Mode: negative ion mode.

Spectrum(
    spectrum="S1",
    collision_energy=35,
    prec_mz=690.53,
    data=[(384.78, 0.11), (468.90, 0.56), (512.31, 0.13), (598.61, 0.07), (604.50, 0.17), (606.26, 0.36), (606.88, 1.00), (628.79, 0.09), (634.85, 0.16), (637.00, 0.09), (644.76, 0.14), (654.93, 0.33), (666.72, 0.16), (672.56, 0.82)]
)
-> Reads as inorganic or metal-containing ion. RT = 11.2 min

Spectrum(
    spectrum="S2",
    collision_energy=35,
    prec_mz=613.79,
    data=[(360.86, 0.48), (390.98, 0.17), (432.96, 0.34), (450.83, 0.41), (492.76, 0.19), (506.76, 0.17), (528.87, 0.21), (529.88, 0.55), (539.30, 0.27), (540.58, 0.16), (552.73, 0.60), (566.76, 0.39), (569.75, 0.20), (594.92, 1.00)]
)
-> Reads as inorganic or metal-containing ion. The spectrum may be mixed. RT = 11.3 min

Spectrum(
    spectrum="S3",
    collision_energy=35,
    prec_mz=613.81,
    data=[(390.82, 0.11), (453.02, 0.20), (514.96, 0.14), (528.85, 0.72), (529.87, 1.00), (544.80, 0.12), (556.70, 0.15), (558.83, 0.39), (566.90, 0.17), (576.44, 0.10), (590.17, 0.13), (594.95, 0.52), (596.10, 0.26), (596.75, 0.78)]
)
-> Reads as inorganic or metal-containing ion. The spectrum may be mixed. RT = 11.2 min

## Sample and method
Listed for the study as a whole: food metagenome, blank sample
Instrument: LTQ-FT (Thermo Fisher Scientific)
Run details: food: Yogurt; organism: food metagenome
Study: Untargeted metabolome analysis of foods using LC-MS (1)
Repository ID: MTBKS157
